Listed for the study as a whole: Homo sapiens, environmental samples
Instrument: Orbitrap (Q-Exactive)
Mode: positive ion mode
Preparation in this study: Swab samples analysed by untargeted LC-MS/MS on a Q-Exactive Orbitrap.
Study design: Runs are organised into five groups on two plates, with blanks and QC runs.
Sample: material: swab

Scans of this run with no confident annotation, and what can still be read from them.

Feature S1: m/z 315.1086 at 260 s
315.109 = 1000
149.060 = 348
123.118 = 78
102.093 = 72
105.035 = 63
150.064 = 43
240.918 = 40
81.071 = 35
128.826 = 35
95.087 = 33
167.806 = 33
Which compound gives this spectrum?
By mass alone: 81.071 C6H9+. Formula candidates: C15H15N4O4+ (score 0.11, explains 39%). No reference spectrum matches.

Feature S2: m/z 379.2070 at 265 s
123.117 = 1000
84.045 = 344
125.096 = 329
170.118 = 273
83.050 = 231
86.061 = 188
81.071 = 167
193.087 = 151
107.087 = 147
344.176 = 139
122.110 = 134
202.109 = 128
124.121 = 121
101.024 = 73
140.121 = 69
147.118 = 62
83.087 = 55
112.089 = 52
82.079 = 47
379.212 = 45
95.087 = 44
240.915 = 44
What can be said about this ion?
Best ion formula, uncertain: C16H31N2O8+.
Peak assignments: 83.050 = C5H7O+; 84.045 = C4H6NO+; 101.024 = C4H5O3+; 123.117 = C9H15+; 125.096 = C8H13O+; 147.118 = C11H15+; 170.118 = C9H16NO2+; 193.087 = C11H13O3+; 379.212 = precursor

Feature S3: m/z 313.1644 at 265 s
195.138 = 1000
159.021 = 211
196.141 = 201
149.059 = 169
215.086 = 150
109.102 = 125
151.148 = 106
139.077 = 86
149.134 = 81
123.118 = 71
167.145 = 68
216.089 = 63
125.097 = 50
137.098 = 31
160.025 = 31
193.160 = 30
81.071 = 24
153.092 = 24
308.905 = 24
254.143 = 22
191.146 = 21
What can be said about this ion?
C16H25O6+; most likely C16H24O6 as [M+H]+. No structure assigned.
Possible structures for C16H24O6 [M+H]+ (probability): 2-[2-[2-(2-methoxyethoxy)ethoxy]ethoxy]ethyl benzoate, COCCOCCOCCOCCOC(=O)c1ccccc1, p=0.30; other, p=0.70
Peak assignments: 109.102 = C8H13+; 149.059 = C9H9O2+; 151.148 = C11H19+; 195.138 = C12H19O2+

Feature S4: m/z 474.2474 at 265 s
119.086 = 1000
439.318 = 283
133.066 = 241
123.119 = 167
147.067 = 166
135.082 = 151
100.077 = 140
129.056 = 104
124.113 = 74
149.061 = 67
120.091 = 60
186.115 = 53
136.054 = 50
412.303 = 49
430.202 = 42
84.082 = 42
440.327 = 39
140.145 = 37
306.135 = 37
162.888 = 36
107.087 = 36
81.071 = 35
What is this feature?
By mass alone: 147.067 C7H7N4+, 129.056 C6H9O3+, 119.086 C9H11+. No formula scored well. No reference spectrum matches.

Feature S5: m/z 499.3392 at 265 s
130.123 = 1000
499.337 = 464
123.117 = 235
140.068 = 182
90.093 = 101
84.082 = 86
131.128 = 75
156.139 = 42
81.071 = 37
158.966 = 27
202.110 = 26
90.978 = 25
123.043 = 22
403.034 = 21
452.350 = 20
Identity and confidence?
By mass alone: 130.123 C7H16NO+, 123.117 C9H15+. No formula scored well. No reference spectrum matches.

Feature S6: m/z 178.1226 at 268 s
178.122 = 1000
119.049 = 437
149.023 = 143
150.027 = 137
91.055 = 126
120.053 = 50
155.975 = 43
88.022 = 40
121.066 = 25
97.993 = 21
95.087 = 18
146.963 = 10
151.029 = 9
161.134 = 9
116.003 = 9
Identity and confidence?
The ion is C11H16NO+. A better scan would help confirm this.
Peak assignments: 91.055 = C7H7+ (C4H9NO lost); 119.049 = C8H7O+ (C3H9N lost); 178.122 = precursor

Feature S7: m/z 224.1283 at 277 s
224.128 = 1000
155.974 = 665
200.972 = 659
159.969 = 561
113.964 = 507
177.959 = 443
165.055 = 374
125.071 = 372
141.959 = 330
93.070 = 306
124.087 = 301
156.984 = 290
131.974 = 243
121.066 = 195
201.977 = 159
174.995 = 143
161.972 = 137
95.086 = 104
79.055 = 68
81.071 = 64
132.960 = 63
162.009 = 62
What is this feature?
Best ion formula, uncertain: C12H18NO3+. Another ion of the same compound would help confirm this. Some main peaks are unassigned, so the spectrum may be mixed.

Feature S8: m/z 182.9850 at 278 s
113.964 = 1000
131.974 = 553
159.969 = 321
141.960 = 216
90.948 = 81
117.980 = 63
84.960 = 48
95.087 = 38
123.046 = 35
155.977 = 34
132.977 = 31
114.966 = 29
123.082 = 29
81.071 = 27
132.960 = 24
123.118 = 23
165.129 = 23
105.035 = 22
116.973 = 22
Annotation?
Reads as inorganic or metal-containing ion.

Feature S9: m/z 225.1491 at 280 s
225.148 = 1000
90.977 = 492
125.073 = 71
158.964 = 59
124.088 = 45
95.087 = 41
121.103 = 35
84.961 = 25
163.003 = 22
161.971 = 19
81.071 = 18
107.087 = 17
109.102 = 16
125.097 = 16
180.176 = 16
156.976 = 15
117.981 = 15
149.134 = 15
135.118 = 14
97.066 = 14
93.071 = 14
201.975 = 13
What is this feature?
Best ion formula, uncertain: C13H21O3+. A better scan would help confirm this.

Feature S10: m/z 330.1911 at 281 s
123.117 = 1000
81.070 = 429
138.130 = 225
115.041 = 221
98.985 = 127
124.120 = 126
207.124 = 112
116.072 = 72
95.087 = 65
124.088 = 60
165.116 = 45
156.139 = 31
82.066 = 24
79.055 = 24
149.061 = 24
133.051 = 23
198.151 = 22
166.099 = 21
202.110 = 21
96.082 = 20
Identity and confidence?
Formula candidates: C16H28NO6+ (score 0.54, explains 43%). Under C16H28NO6+: fragment formulas: 207.124 C9H19O5+, 123.117 C9H15+, 81.070 C6H9+. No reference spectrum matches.

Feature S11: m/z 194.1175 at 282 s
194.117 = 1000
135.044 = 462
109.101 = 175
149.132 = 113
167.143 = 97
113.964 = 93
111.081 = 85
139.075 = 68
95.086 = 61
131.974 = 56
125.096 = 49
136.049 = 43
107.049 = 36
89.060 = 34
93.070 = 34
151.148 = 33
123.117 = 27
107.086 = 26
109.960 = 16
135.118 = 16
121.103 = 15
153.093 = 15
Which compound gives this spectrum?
C11H16NO2+; most likely C11H16NO2 as [M]+. No structure assigned.
Possible structures for C11H16NO2 [M]+ (probability): (4-carboxyphenyl)methyl-trimethylazanium, C[N+](C)(C)Cc1ccc(C(=O)O)cc1, p=0.46; other, p=0.54
Peak assignments: 93.070 = C7H9+; 95.086 = C7H11+ (C4H5NO2 lost); 107.049 = C7H7O+ (C4H9NO lost); 107.086 = C8H11+ (C3H5NO2 lost); 109.101 = C8H13+ (C3H3NO2 lost); 111.081 = C7H11O+ (C4H5NO lost); 123.117 = C9H15+ (C2HNO2 lost); 125.096 = C8H13O+ (C3H3NO lost); 135.044 = C8H7O2+ (C3H9N lost); 139.075 = C8H11O2+ (C3H5N lost); 194.117 = precursor

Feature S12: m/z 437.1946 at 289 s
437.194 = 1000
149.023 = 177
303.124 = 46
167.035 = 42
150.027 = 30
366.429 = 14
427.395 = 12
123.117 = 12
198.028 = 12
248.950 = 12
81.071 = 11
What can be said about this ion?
Best ion formula, uncertain: C24H30NaO6+. A better scan would help confirm this.
Peak assignments: 81.071 = C6H9+; 123.117 = C9H15+; 149.023 = C8H5O3+; 303.124 = C17H19O5+; 437.194 = precursor

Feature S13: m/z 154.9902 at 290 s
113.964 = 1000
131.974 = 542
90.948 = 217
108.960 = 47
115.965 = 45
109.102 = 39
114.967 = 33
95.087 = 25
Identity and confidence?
Reads as inorganic or metal-containing ion.

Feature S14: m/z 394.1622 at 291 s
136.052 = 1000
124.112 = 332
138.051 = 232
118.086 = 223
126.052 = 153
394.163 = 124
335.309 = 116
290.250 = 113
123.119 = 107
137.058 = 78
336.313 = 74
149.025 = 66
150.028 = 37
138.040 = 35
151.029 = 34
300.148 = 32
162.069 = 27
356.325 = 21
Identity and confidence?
Best ion formula, uncertain: C21H25NNaO5+. Another ion of the same compound would help confirm this.
Peak assignments: 118.086 = C5H12NO2+; 124.112 = C8H14N+; 126.052 = C4H9NNaO2+; 136.052 = C8H8O2+•; 394.163 = precursor

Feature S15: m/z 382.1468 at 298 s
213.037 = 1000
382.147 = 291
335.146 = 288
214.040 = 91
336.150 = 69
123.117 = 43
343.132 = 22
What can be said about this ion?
Best ion formula, uncertain: C16H25NNaO8+.
Peak assignments: 123.117 = C9H15+; 213.037 = C7H10NaO6+; 382.147 = precursor

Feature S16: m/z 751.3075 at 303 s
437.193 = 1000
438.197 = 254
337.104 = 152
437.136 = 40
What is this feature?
Formula candidates: C40H51N2O8S2+ (score 0.50, explains 100%). Top candidate: [M+H]+ of C40H50N2O8S2. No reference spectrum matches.

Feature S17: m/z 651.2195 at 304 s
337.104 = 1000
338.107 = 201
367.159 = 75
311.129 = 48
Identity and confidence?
Best ion formula, uncertain: C36H36NaO10+.

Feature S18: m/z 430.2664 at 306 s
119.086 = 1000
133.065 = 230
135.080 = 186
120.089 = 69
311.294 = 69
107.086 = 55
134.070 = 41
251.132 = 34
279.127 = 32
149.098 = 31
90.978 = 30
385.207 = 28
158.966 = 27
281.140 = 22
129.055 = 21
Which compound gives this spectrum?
By mass alone: 135.080 C9H11O+, 119.086 C9H11+, 107.086 C8H11+. No formula scored well. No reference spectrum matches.

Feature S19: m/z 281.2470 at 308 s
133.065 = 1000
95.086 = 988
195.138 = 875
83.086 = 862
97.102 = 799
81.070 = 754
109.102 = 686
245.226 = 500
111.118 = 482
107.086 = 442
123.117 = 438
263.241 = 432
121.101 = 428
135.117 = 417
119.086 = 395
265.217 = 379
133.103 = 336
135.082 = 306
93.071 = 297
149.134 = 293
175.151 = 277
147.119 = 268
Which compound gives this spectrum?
The ion is C18H33O2+.
Peak assignments: 81.070 = C6H9+; 83.086 = C6H11+; 95.086 = C7H11+; 97.102 = C7H13+; 107.086 = C8H11+; 109.102 = C8H13+; 119.086 = C9H11+; 121.101 = C9H13+; 123.117 = C9H15+; 135.117 = C10H15+; 195.138 = C12H19O2+ (C6H14 lost); 245.226 = C18H29+ (2 H2O lost); 265.217 = C17H29O2+ (CH4 lost)

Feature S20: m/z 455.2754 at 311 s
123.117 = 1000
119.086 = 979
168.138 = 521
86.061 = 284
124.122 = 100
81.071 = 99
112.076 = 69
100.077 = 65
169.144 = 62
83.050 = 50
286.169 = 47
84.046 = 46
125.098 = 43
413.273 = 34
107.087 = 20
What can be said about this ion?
By mass alone: 123.117 C9H15+, 119.086 C9H11+, 112.076 C6H10NO+, 86.061 C4H8NO+. Formula candidates: C23H39N2O7+ (score 0.18, explains 54%). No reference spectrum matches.

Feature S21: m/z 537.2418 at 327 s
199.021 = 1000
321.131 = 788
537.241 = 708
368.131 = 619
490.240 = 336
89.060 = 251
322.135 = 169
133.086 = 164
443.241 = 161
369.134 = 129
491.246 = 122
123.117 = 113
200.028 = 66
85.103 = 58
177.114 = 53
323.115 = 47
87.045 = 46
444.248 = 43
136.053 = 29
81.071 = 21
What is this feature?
By mass alone: 133.086 C6H13O3+, 123.117 C9H15+, 89.060 C4H9O2+. No formula scored well. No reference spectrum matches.

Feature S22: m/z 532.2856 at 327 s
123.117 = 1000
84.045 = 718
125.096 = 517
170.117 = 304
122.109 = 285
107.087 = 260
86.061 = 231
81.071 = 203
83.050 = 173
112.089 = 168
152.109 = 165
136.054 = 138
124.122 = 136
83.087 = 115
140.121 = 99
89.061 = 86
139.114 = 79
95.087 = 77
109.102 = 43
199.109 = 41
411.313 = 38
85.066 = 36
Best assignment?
By mass alone: 125.096 C8H13O+, 123.117 C9H15+, 86.061 C4H8NO+, 84.045 C4H6NO+, 83.050 C5H7O+. No formula scored well. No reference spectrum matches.
